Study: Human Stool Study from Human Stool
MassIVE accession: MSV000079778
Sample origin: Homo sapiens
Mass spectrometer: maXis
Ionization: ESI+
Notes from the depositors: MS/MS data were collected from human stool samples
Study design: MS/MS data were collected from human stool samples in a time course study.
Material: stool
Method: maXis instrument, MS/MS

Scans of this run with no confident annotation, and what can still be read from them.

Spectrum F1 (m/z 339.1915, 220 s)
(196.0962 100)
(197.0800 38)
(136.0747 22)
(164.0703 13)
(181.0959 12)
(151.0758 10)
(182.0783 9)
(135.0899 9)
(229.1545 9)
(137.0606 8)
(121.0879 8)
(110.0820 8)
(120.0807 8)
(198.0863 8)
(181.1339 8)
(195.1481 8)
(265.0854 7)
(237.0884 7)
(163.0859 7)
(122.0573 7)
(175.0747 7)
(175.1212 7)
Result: By mass alone: 120.0807 C8H10N+. Tentative formulas, best first: C17H27N2O5+, score 0.23. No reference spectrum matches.

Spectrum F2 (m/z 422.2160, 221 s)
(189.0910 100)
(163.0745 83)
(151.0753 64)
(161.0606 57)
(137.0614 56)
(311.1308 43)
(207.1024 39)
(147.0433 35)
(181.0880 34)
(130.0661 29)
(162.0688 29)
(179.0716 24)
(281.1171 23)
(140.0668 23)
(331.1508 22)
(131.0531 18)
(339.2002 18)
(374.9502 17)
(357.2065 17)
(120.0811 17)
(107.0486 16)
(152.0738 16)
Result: Tentative composition C22H32NO7+. Estimated probability 0.63.
Annotated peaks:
- 107.0486: C7H7O+
- 147.0433: C9H7O2+
- 151.0753: C9H11O2+
- 161.0606: C10H9O2+
- 162.0688: C10H10O2+•
- 163.0745: C10H11O2+
- 179.0716: C10H11O3+
- 181.0880: C13H11N+•
- 189.0910: C12H13O2+
- 207.1024: C12H15O3+

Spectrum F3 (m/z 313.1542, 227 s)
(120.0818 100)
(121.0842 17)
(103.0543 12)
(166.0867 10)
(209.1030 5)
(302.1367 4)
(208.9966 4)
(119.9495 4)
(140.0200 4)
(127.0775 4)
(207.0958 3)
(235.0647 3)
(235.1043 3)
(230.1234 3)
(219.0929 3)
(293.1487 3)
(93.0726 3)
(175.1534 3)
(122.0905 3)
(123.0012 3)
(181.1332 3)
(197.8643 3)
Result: [M+H]+ of C18H20N2O3; a weak lead is Phe-Phe, NC(Cc1ccccc1)C(=O)NC(Cc1ccccc1)C(=O)O or something close to it. Class: Carboxylic acids and derivatives. Estimated probability 0.56.
Candidates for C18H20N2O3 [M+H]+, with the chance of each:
- Phe-Phe, NC(Cc1ccccc1)C(=O)NC(Cc1ccccc1)C(=O)O: 56%
- Cc1ccc(NC(=O)NC(Cc2ccccc2)C(=O)O)cc1C: 4%
- none of these: 40%
Annotated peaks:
- 103.0543: C8H7+
- 120.0818: C8H10N+
- 166.0867: C9H12NO2+

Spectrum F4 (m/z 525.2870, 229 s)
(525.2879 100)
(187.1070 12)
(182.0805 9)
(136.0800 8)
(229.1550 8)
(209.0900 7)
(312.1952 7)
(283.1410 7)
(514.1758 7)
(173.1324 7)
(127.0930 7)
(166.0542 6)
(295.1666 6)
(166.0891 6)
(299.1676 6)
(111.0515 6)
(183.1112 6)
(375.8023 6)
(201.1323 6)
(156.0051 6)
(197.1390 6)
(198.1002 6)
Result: Tentative composition C22H46NaO12+. Another ion of the same compound would help confirm this.

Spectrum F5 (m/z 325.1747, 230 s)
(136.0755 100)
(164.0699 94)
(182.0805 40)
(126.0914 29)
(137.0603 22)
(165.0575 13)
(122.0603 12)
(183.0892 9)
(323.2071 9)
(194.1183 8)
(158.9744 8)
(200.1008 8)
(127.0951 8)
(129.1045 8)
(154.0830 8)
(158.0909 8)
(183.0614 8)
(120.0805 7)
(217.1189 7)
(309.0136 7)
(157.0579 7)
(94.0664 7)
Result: Tentative composition C16H25N2O5+. The call may need more than this one scan. Estimated probability 0.61.
Annotated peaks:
- 94.0664: C6H8N+
- 120.0805: C8H10N+
- 122.0603: C7H8NO+
- 126.0914: C7H12NO+
- 136.0755: C8H10NO+
- 137.0603: C8H9O2+
- 164.0699: C9H10NO2+
- 165.0575: C12H7N+•
- 182.0805: C9H12NO3+
- 194.1183: C11H16NO2+
- 217.1189: C9H17N2O4+

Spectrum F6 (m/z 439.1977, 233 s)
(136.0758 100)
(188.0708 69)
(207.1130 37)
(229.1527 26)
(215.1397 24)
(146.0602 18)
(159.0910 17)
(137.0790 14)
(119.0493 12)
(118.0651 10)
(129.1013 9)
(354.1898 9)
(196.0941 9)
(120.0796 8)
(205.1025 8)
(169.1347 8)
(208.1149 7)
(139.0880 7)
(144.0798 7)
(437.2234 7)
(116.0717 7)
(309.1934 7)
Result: [M+H]+ of C23H26N4O5; a weak lead is CC(NC(=O)C(N)Cc1ccc(O)cc1)C(=O)NC(Cc1c[nH]c2ccccc12)C(=O)O or something close to it. Estimated probability 0.51.
Candidates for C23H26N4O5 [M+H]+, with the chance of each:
- CC(NC(=O)C(N)Cc1ccc(O)cc1)C(=O)NC(Cc1c[nH]c2ccccc12)C(=O)O: 30%
- CC(N)C(=O)NC(Cc1ccc(O)cc1)C(=O)NC(Cc1c[nH]c2ccccc12)C(=O)O: 12%
- CC(NC(=O)C(N)Cc1ccccc1O)C(=O)NC(Cc1c[nH]c2ccccc12)C(=O)O (in silico): 3%
- none of these: 55%
Annotated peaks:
- 116.0717: C5H10NO2+
- 118.0651: C8H8N+
- 119.0493: C8H7O+
- 136.0758: C8H10NO+
- 139.0880: C7H11N2O+
- 146.0602: C9H8NO+
- 159.0910: C10H11N2+
- 169.1347: C9H17N2O+
- 188.0708: C11H10NO2+
- 196.0941: C5H14N3O5+
- 205.1025: C16H13+
- 207.1130: C11H15N2O2+
- 215.1397: C10H19N2O3+

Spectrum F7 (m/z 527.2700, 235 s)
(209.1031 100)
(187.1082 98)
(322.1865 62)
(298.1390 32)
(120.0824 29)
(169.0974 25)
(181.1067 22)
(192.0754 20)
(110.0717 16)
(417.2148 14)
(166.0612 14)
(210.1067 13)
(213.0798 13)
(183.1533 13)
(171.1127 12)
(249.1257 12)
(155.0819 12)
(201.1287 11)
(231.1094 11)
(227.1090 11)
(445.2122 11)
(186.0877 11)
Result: No formula scored well. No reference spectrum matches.

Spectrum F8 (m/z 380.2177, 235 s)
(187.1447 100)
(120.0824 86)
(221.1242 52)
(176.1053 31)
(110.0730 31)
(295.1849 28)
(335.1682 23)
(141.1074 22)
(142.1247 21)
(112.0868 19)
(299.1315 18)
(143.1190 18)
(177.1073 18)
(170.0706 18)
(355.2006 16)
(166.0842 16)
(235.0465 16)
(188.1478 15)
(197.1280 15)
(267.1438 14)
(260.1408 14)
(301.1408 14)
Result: Tentative composition C19H30N3O5+.

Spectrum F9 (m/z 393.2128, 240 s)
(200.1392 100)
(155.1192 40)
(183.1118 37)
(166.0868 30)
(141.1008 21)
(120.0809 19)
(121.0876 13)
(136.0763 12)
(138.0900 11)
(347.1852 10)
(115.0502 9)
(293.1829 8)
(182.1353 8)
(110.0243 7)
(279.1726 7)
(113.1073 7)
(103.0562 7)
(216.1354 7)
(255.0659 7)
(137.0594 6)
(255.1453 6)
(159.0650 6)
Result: [M+H]+ of C19H28N4O5; a weak lead is Asn-Ile-Phe, CCC(C)C(NC(=O)C(N)CC(N)=O)C(=O)NC(Cc1ccccc1)C(=O)O or something close to it. Estimated probability 0.51.
Candidates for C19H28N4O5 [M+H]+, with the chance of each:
- Asn-Ile-Phe, CCC(C)C(NC(=O)C(N)CC(N)=O)C(=O)NC(Cc1ccccc1)C(=O)O: 8%
- Asn-Leu-Phe, CC(C)CC(NC(=O)C(N)CC(N)=O)C(=O)NC(Cc1ccccc1)C(=O)O: 5%
- none of these: 87%
Annotated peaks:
- 110.0243: C5H4NO2+
- 113.1073: C6H13N2+
- 115.0502: C4H7N2O2+
- 120.0809: C8H10N+
- 136.0763: C8H10NO+
- 137.0594: C8H9O2+
- 138.0900: C6H10N4+•
- 155.1192: C8H15N2O+
- 159.0650: C7H11O4+
- 166.0868: C9H12NO2+
- 200.1392: C9H18N3O2+
- 216.1354: C9H18N3O3+
- 255.1453: C11H19N4O3+
- 279.1726: C15H23N2O3+
- 293.1829: C11H25N4O5+
- 347.1852: C18H25N3O4+•

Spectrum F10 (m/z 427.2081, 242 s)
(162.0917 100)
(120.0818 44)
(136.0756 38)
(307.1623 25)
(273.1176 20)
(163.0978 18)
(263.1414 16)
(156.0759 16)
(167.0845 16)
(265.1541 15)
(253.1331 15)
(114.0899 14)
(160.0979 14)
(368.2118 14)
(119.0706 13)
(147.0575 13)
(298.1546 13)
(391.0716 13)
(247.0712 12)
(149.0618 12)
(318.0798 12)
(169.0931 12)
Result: Losses from the precursor: C6H10O5 to 265.1541. By mass alone: 160.0979 C7H14NO3+, 120.0818 C8H10N+, 119.0706 C5H11O3+. No formula scored well. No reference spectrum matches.

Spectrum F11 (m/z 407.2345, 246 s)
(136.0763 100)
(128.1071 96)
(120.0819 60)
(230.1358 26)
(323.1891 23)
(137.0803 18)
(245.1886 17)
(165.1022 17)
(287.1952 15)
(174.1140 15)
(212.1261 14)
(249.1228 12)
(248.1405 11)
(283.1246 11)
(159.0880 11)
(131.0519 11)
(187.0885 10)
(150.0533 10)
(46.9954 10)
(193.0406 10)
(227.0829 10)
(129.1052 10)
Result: By mass alone: 120.0819 C8H10N+. No formula scored well. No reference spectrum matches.

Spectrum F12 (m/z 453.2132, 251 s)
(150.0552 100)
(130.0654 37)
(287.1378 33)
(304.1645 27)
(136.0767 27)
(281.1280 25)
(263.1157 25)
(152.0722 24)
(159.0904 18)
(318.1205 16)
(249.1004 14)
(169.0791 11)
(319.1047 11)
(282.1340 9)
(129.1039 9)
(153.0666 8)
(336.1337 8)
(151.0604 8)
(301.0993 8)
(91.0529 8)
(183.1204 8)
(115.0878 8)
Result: Likely formula C24H28N4O5 ([M+H]+, ion C24H29N4O5+). Estimated probability 0.73.
Annotated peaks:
- 115.0878: C5H11N2O+
- 130.0654: C9H8N+
- 136.0767: C8H10NO+
- 150.0552: C8H8NO2+
- 153.0666: C7H9N2O2+
- 281.1280: C17H17N2O2+
- 287.1378: C16H19N2O3+
- 304.1645: C16H22N3O3+
- 318.1205: C16H18N2O5+•
- 319.1047: C14H15N4O5+
- 336.1337: C19H18N3O3+

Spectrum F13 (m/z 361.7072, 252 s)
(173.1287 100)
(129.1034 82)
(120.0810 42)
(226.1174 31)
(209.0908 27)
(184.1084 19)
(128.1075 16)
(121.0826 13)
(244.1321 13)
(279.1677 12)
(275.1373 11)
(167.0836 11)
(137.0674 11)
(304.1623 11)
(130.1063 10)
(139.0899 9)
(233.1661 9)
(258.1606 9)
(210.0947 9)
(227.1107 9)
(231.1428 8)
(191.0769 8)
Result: By mass alone: 129.1034 C6H13N2O+, 120.0810 C8H10N+. No formula scored well. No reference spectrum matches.

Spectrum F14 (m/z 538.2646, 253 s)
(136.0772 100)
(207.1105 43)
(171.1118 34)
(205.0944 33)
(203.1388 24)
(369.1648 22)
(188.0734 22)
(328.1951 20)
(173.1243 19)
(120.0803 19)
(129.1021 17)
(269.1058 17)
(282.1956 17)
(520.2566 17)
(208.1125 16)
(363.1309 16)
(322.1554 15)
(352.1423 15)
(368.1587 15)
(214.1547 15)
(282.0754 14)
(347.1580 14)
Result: Tentative composition C28H36N5O6+. Estimated probability 0.66.
Annotated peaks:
- 120.0803: C8H10N+
- 129.1021: C6H13N2O+
- 203.1388: C9H19N2O3+
- 205.0944: C6H13N4O4+
- 214.1547: C10H20N3O2+
- 282.1956: C18H24N3+
- 322.1554: C19H20N3O2+
- 328.1951: C23H24N2+•
- 347.1580: C16H21N5O4+•
- 352.1423: C18H18N5O3+
- 363.1309: C16H19N4O6+
- 369.1648: C15H23N5O6+•
- 520.2566: C28H34N5O5+ (H2O lost)

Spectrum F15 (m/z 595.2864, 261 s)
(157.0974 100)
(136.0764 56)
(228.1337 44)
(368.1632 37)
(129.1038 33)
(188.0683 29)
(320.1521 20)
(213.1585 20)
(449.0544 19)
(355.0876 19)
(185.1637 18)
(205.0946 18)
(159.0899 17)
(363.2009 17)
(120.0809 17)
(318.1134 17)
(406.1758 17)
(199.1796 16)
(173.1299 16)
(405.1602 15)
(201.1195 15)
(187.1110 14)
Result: Likely formula C30H38N6O7 ([M+H]+, ion C30H39N6O7+). Class: Polypeptides. This scan alone may not settle the call. Estimated probability 0.92.
Annotated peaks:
- 120.0809: C8H10N+
- 136.0764: C8H10NO+
- 157.0974: C7H13N2O2+
- 173.1299: C8H17N2O2+
- 205.0946: C6H13N4O4+
- 228.1337: C10H18N3O3+
- 318.1134: C20H16NO3+
- 405.1602: C27H21N2O2+

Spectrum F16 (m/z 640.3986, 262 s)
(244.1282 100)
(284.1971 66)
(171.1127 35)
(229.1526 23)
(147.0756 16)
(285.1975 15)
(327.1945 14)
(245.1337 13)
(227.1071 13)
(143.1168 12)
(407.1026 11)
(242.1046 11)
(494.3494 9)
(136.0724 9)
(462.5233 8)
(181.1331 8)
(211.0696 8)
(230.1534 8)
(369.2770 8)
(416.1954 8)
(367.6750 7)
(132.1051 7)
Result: Likely formula C30H53N7O8 ([M+H]+, ion C30H54N7O8+). This scan alone may not settle the call. Estimated probability 0.78.
Annotated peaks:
- 136.0724: C3H10N3O3+
- 171.1127: C8H15N2O2+
- 181.1331: C10H17N2O+
- 227.1071: C15H15O2+
- 284.1971: C14H26N3O3+

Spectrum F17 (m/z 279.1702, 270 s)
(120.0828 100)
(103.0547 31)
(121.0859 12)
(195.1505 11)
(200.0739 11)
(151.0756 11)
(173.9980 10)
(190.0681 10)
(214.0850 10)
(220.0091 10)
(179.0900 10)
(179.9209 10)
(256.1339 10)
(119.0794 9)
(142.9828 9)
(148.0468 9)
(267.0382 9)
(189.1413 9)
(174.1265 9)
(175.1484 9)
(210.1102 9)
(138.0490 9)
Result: Likely formula C15H22N2O3 ([M+H]+, ion C15H23N2O3+). Some main peaks are unassigned, so the spectrum may be mixed.

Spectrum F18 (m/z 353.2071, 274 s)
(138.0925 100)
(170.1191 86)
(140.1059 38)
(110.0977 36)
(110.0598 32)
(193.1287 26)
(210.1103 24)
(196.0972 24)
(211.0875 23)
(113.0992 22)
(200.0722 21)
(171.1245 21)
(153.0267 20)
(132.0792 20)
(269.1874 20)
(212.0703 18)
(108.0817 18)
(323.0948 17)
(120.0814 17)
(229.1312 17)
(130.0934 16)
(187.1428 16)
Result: Tentative composition C18H29N2O5+.

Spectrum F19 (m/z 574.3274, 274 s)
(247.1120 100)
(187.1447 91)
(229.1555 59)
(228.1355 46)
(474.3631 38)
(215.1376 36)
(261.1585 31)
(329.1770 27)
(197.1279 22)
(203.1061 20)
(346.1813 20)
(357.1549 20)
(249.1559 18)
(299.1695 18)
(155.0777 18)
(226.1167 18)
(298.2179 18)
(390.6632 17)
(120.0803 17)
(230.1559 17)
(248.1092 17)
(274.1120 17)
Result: No formula scored well. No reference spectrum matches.

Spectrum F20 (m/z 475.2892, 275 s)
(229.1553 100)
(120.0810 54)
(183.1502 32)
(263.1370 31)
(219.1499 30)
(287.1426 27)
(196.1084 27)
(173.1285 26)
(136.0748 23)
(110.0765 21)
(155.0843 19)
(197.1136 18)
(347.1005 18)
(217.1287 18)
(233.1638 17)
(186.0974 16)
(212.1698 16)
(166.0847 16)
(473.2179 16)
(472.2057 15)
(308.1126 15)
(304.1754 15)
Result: Likely formula C25H38N4O5 ([M+H]+, ion C25H39N4O5+). This scan alone may not settle the call. Estimated probability 0.86.
Candidates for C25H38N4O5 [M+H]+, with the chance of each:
- CCC(C)C(NC(=O)C1CCCN1C(=O)C(Cc1ccccc1)NC(=O)C(N)C(C)C)C(=O)O (in silico): 10%
- CC(C)CC(NC(=O)C1CCCN1C(=O)C(Cc1ccccc1)NC(=O)C(N)C(C)C)C(=O)O (in silico): 4%
- none of these: 86%
Annotated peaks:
- 120.0810: C8H10N+
- 136.0748: C6H8N4+•
- 173.1285: C8H17N2O2+
- 183.1502: C10H19N2O+
- 196.1084: C9H14N3O2+
- 197.1136: C6H17N2O5+
- 217.1287: C8H17N4O3+
- 219.1499: C13H19N2O+
- 229.1553: C11H21N2O3+
- 233.1638: C14H21N2O+
- 263.1370: C9H19N4O5+
- 308.1126: C13H16N4O5+•

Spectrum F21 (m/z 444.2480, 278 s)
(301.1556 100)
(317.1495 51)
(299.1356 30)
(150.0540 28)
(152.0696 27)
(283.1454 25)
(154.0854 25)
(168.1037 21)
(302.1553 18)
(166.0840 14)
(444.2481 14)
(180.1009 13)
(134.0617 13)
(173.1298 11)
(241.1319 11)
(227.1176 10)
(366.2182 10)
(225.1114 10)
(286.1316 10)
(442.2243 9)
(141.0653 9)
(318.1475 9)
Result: Tentative composition C24H34N3O5+. Estimated probability 0.76.
Annotated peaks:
- 141.0653: C6H9N2O2+
- 154.0854: C8H12NO2+
- 173.1298: C8H17N2O2+
- 227.1176: C14H15N2O+
- 241.1319: C12H19NO4+•
- 283.1454: C17H19N2O2+
- 301.1556: C17H21N2O3+
- 302.1553: C21H20NO+
- 317.1495: C17H21N2O4+
- 366.2182: C22H28N3O2+ (C2H6O3 lost)
- 444.2481: C24H34N3O5+ (precursor)

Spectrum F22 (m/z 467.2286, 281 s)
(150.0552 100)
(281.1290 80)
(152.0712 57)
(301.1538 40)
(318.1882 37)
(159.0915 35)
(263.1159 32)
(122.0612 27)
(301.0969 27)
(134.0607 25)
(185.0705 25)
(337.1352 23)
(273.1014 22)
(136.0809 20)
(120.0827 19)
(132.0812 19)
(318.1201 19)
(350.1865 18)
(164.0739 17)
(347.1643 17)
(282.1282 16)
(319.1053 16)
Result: Tentative composition C25H31N4O5+. Estimated probability 0.52.
Annotated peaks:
- 122.0612: C7H8NO+
- 132.0812: C9H10N+
- 134.0607: C8H8NO+
- 150.0552: C8H8NO2+
- 152.0712: C8H10NO2+
- 159.0915: C10H11N2+
- 185.0705: C11H9N2O+
- 273.1014: C18H13N2O+
- 281.1290: C17H17N2O2+
- 301.0969: C16H15NO5+•
- 301.1538: C17H21N2O3+
- 318.1201: C16H18N2O5+•
- 318.1882: C22H24NO+
- 319.1053: C14H15N4O5+
- 337.1352: C23H17N2O+
- 347.1643: C23H23O3+
- 350.1865: C21H24N3O2+
